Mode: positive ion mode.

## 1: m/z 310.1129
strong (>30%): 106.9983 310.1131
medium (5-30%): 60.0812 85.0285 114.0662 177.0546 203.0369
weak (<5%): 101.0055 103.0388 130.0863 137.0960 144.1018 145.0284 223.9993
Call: By mass alone: 114.0662 C4H8N3O+, 85.0285 C4H5O2+, 60.0812 C3H10N+. Formula candidates: C12H24NO4S2+ (score 0.10, explains 82%). Retention 144 s.

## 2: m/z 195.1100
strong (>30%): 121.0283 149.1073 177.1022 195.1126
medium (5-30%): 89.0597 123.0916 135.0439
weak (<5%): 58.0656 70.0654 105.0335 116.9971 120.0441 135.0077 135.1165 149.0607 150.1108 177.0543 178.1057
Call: Ion C10H15N2O2+, likely [M+H]+ of C10H14N2O2; structure open. Retention 145 s.
Peaks:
121.0283: C7H5O2+ (loss of C3H10N2)
123.0916: C7H11N2+ (loss of C3H4O2)
135.0439: C8H7O2+ (loss of C2H8N2)
149.1073: C9H13N2+ (loss of CH2O2)
177.1022: C10H13N2O+ (loss of H2O)
195.1126: precursor

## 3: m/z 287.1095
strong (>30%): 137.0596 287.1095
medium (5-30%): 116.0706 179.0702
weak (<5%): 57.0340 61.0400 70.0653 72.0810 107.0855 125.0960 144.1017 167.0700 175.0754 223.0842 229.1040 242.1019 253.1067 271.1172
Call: Best ion formula, uncertain: C11H20NaO7+. Another ion of the same compound would help confirm this. Retention 146 s.
Peaks:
57.0340: C3H5O+
107.0855: C8H11+
125.0960: C8H13O+
137.0596: C8H9O2+
167.0700: C9H11O3+
179.0702: C10H11O3+
229.1040: C9H18NaO5+ (loss of C2H2O2)
287.1095: precursor

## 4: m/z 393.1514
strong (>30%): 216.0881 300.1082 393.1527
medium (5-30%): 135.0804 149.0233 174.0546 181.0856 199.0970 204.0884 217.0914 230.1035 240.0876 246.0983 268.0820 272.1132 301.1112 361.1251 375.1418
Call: [M+H]+ of C16H20N6O6; best candidate, uncertain: COC(=O)NC(C(=O)OC)C(O)Cc1c(C)nc2n(C)c3nc[nH]c3c(=O)n12. A better scan would help confirm this. Retention 147 s.
Chance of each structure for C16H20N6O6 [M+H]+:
COC(=O)NC(C(=O)OC)C(O)Cc1c(C)nc2n(C)c3nc[nH]c3c(=O)n12: 0.60
none of these: 0.40
Peaks:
135.0804: C9H11O+
149.0233: C8H5O3+
174.0546: C10H8NO2+
181.0856: C10H13O3+
204.0884: C9H10N5O+
216.0881: C10H10N5O+
230.1035: C11H12N5O+
300.1082: C14H14N5O3+ (loss of C2H7NO3)
361.1251: C15H17N6O5+ (loss of CH4O)
375.1418: C16H19N6O5+ (loss of H2O)
393.1527: precursor

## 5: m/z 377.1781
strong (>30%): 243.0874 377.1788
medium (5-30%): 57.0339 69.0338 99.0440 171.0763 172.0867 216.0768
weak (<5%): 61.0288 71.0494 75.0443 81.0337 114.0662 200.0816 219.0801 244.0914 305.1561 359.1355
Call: Ion formula C15H30NaO9+; adduct and structure open. Another ion of the same compound would help confirm this. Retention 147 s.

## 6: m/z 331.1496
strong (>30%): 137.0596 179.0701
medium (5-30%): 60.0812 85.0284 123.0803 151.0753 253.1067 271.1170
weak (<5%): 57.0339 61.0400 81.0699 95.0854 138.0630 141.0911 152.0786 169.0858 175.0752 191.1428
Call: Best ion formula, uncertain: C14H23N2O7+. Retention 147 s.
Peaks:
60.0812: C3H10N+
85.0284: C4H5O2+
95.0854: C7H11+
123.0803: C8H11O+
137.0596: C8H9O2+
151.0753: C9H11O2+
169.0858: C9H13O3+
175.0752: C11H11O2+
179.0701: C10H11O3+
191.1428: C13H19O+
253.1067: C13H17O5+ (loss of CH6N2O2)
271.1170: C13H19O6+ (loss of CH4N2O)

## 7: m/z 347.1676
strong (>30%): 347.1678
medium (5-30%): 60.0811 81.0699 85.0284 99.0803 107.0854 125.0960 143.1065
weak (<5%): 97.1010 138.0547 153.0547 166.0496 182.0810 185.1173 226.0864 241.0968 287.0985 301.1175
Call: Ion C14H28NaO8+, likely [M+Na]+ of C14H28O8; structure open. Another ion of the same compound would help confirm this. Retention 148 s.
Peaks:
81.0699: C6H9+
85.0284: C4H5O2+
97.1010: C7H13+
99.0803: C6H11O+
107.0854: C8H11+
125.0960: C8H13O+
143.1065: C8H15O2+
153.0547: C8H9O3+
185.1173: C10H17O3+
347.1678: precursor

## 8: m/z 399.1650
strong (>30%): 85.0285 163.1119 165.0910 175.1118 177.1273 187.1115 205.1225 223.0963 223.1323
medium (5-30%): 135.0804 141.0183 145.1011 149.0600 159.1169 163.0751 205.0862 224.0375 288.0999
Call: Best ion formula, uncertain: C19H27O9+. Retention 155 s.
Peaks:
85.0285: C4H5O2+
135.0804: C9H11O+
141.0183: C6H5O4+
145.1011: C11H13+
149.0600: C9H9O2+
159.1169: C12H15+
163.0751: C10H11O2+
163.1119: C11H15O+
165.0910: C10H13O2+
175.1118: C12H15O+
177.1273: C12H17O+
187.1115: C13H15O+
205.0862: C12H13O3+
205.1225: C13H17O2+
223.0963: C12H15O4+
223.1323: C13H19O3+
288.0999: C16H16O5+•

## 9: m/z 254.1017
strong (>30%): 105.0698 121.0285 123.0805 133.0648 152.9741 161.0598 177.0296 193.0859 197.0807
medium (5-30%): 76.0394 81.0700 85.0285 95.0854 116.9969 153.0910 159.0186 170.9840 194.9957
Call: Ion C12H16NO5+, likely [M+H]+ of C12H15NO5; structure open. Retention 155 s.
Peaks:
76.0394: C2H6NO2+
81.0700: C6H9+
85.0285: C4H5O2+
95.0854: C7H11+
105.0698: C8H9+
121.0285: C7H5O2+
123.0805: C8H11O+
133.0648: C9H9O+
153.0910: C9H13O2+
161.0598: C10H9O2+ (loss of C2H7NO3)
193.0859: C11H13O3+ (loss of CH3NO2)
197.0807: C10H13O4+ (loss of C2H3NO)

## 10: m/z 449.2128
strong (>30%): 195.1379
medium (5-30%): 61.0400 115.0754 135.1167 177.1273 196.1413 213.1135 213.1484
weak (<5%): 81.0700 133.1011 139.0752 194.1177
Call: By mass alone: 135.1167 C10H15+, 115.0754 C6H11O2+. Retention 155 s.

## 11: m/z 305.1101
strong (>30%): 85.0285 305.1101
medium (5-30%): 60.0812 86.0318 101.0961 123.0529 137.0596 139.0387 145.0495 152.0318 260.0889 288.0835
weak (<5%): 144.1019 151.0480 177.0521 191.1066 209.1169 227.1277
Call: Ion C13H18N2NaO5+, likely [M+Na]+ of C13H18N2O5; structure open. Class: Carboxylic acids and derivatives. Retention 155 s.
Peaks:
60.0812: C3H10N+
85.0285: C4H5O2+
101.0961: C6H13O+
123.0529: C4H8N2NaO+
137.0596: C8H9O2+
139.0387: C7H7O3+
144.1019: C7H14NO2+
145.0495: C6H9O4+
151.0480: C5H8N2NaO2+
152.0318: C5H7NNaO3+
177.0521: C8H10NaO3+
191.1066: C12H15O2+
209.1169: C12H17O3+ (loss of CHN2NaO2)
260.0889: C12H15NNaO4+ (loss of CH3NO)
288.0835: C13H15NNaO5+ (loss of NH3)
305.1101: precursor

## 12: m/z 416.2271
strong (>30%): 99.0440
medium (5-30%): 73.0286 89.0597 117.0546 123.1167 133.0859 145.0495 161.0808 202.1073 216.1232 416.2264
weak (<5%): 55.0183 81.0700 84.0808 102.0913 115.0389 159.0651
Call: Best ion formula, uncertain: C20H34NO8+. Retention 156 s.
Peaks:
73.0286: C3H5O2+
89.0597: C4H9O2+
99.0440: C5H7O2+
117.0546: C5H9O3+
123.1167: C9H15+
133.0859: C6H13O3+
145.0495: C6H9O4+
161.0808: C7H13O4+
202.1073: C9H16NO4+
216.1232: C10H18NO4+
416.2264: precursor

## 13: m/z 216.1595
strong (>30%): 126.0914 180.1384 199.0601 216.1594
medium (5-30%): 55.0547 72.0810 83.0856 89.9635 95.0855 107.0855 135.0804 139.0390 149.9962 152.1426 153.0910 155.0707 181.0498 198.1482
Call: Ion C11H22NO3+, likely [M+H]+ of C11H21NO3; structure open. Retention 157 s.
Peaks:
55.0547: C4H7+
72.0810: C4H10N+
83.0856: C6H11+
95.0855: C7H11+
107.0855: C8H11+
126.0914: C7H12NO+ (loss of C4H10O2)
135.0804: C9H11O+ (loss of C2H11NO2)
152.1426: C10H18N+ (loss of CH2O2 + H2O)
153.0910: C9H13O2+ (loss of C2H9NO)
180.1384: C11H18NO+ (loss of 2 H2O)
198.1482: C11H20NO2+ (loss of H2O)
216.1594: precursor

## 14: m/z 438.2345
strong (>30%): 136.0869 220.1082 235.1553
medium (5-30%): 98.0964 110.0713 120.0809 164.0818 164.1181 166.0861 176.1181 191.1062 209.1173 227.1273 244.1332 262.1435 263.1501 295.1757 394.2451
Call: Ion C20H32N5O6+, likely [2M+NH4]+ of C10H14N2O3; structure open. Class: Carboxylic acids and derivatives. Another ion of the same compound would help confirm this. Retention 157 s.
Peaks:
98.0964: C6H12N+
110.0713: C5H8N3+
120.0809: C8H10N+
136.0869: C7H10N3+
164.0818: C8H10N3O+
164.1181: C9H14N3+
166.0861: C9H12NO2+
176.1181: C10H14N3+
191.1062: C12H15O2+
209.1173: C12H17O3+
220.1082: C11H14N3O2+
227.1273: C12H19O4+
235.1553: C12H19N4O+
244.1332: C15H18NO2+
262.1435: C15H20NO3+
263.1501: C13H19N4O2+
295.1757: C14H23N4O3+
394.2451: C19H32N5O4+ (loss of CO2)

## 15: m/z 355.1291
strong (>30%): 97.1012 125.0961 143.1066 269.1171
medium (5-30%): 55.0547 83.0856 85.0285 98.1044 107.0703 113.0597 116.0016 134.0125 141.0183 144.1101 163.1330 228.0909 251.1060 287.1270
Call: Likely calcium adduct ion: CaC13H23N4O5+. Retention 158 s.

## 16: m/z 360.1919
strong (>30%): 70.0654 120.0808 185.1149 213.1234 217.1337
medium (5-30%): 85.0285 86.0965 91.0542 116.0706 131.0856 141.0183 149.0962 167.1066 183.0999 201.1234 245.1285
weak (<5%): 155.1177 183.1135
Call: Likely Phe-Pro-Pro, NC(Cc1ccccc1)C(=O)N1CCCC1C(=O)N1CCCC1C(=O)O or a close isomer (C19H25N3O4, [M+H]+). Retention 159 s.
Chance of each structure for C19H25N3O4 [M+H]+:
Phe-Pro-Pro, NC(Cc1ccccc1)C(=O)N1CCCC1C(=O)N1CCCC1C(=O)O: 0.75
none of these: 0.25
Peaks:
70.0654: C4H8N+
85.0285: C4H5O2+
86.0965: C5H12N+
91.0542: C7H7+
116.0706: C5H10NO2+
120.0808: C8H10N+
131.0856: C10H11+
141.0183: C6H5O4+
149.0962: C10H13O+
155.1177: C8H15N2O+
167.1066: C10H15O2+
183.1135: C9H15N2O2+
201.1234: C9H17N2O3+
213.1234: C10H17N2O3+
217.1337: C13H17N2O+
245.1285: C14H17N2O2+

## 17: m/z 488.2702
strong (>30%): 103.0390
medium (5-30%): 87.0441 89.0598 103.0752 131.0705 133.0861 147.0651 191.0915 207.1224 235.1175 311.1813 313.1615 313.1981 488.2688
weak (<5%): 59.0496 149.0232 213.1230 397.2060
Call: Ion C20H42NO12+, likely [M+NH4]+ of C20H38O12; structure open. Class: Carboxylic acids and derivatives. Retention 161 s.
Chance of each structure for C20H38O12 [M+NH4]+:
CCOC(=O)COCCOCCOCCOCCOCCOCCOCCOCC(=O)O (in silico): 0.15
COC(=O)CCOCCOCCOCCOCCOCCOCCOCCOCC(=O)O: 0.13
COC(=O)COCCOCCOCCOCCOCCOCCOCCOCC(=O)OC: 0.04
CC(=O)OCCOCCOCCOCCOCCOCCOCCOCCOCC(=O)O: 0.03
none of these: 0.65
Peaks:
59.0496: C3H7O+
87.0441: C4H7O2+
89.0598: C4H9O2+
103.0390: C4H7O3+
103.0752: C5H11O2+
131.0705: C6H11O3+
133.0861: C6H13O3+
147.0651: C6H11O4+
191.0915: C8H15O5+
207.1224: C9H19O5+
235.1175: C10H19O6+
397.2060: C17H33O10+ (loss of C3H9NO2)
488.2688: precursor

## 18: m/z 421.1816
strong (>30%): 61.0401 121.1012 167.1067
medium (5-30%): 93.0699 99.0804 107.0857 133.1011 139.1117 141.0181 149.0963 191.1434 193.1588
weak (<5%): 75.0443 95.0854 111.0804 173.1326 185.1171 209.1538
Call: Formula candidates: C17H29N2O10+ (score 0.83, explains 100%). If right, neutral C17H28N2O10, [M+H]+. Under C17H29N2O10+: fragments: 209.1538 C13H21O2+, 193.1588 C13H21O+, 191.1434 C13H19O+, 185.1171 C10H17O3+, 173.1326 C13H17+, 167.1067 C10H15O2+, 149.0963 C10H13O+, 141.0181 C6H5O4+, 139.1117 C9H15O+, 133.1011 C10H13+, 121.1012 C9H13+, 111.0804 C7H11O+, 107.0857 C8H11+, 99.0804 C6H11O+, 93.0699 C7H9+, 75.0443 C3H7O2+. Retention 161 s.

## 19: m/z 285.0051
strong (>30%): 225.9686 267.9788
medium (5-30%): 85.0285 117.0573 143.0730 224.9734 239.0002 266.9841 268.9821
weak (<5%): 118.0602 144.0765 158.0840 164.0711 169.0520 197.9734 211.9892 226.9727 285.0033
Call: Losses from the precursor: NH3 to 267.9788. By mass alone: 85.0285 C4H5O2+. Formula candidates: C5H10N4O6PS+ (score 0.09, explains 65%). Retention 162 s.

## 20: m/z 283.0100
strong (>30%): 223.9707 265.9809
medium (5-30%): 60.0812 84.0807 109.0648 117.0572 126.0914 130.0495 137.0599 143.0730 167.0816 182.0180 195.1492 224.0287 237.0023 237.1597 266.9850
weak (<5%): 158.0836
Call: Best ion formula, uncertain: C11H12BrN2O2+. Retention 163 s.
Peaks:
84.0807: C5H10N+
109.0648: C7H9O+
117.0572: C8H7N+•
137.0599: C8H9O2+
143.0730: C10H9N+•
167.0816: C8H11N2O2+
223.9707: C9H7BrNO+ (loss of C2H5NO)
237.0023: C10H10BrN2+ (loss of CH2O2)
265.9809: C11H9BrNO2+ (loss of NH3)

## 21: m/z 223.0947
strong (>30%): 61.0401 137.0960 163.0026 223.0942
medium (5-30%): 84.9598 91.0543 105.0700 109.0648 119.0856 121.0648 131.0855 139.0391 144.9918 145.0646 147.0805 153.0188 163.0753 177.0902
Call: Best ion formula, uncertain: C10H16NaO4+. Another ion of the same compound would help confirm this. Retention 165 s.
Peaks:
91.0543: C7H7+
105.0700: C8H9+
109.0648: C7H9O+
119.0856: C9H11+
121.0648: C8H9O+
131.0855: C10H11+ (loss of H5NaO4)
137.0960: C9H13O+ (loss of CH3NaO3)
139.0391: C7H7O3+ (loss of C3H9NaO)
145.0646: C10H9O+ (loss of H7NaO3)
147.0805: C10H11O+ (loss of H5NaO3)
163.0753: C10H11O2+ (loss of H5NaO2)
223.0942: precursor

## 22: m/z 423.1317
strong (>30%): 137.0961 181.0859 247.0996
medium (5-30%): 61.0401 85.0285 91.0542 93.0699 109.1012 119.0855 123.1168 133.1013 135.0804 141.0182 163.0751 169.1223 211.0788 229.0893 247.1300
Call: Losses from the precursor: C6H8O6 to 247.0996. By mass alone: 169.1223 C10H17O2+, 137.0961 C9H13O+, 135.0804 C9H11O+, 133.1013 C10H13+, 123.1168 C9H15+, 119.0855 C9H11+, 109.1012 C8H13+, 93.0699 C7H9+, 91.0542 C7H7+, 85.0285 C4H5O2+. Retention 166 s.

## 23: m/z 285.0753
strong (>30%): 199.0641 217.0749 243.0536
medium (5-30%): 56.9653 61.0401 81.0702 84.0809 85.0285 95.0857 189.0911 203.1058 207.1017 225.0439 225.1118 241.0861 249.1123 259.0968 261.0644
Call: Reads as metal adduct ion. Retention 166 s.

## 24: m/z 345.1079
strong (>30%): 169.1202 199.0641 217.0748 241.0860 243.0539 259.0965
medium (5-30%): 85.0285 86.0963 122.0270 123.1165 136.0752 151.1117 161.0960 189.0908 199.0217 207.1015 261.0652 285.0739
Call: By mass alone: 151.1117 C10H15O+, 123.1165 C9H15+, 86.0963 C5H12N+, 85.0285 C4H5O2+. Retention 166 s.

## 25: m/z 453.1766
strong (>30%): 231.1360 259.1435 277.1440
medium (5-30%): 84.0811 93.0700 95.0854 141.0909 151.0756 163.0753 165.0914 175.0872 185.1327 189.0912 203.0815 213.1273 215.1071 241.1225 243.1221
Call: Best ion formula, uncertain: C22H29O10+. A better scan would help confirm this. Retention 166 s.
Peaks:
93.0700: C7H9+
95.0854: C7H11+
141.0909: C8H13O2+
151.0756: C9H11O2+
163.0753: C10H11O2+
165.0914: C10H13O2+
185.1327: C14H17+
189.0912: C12H13O2+
213.1273: C15H17O+
215.1071: C14H15O2+
241.1225: C16H17O2+
243.1221: C12H19O5+
277.1440: C16H21O4+

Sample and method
Species: Homo sapiens
Mass spectrometer: Q Exactive
Preparation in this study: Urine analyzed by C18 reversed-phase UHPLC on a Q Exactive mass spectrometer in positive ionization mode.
Sample: method: C18 RP-UHPLC positive mode, Q Exactive; clinical group: healthy; material: urine
Dataset: SEED Grants - - Urine
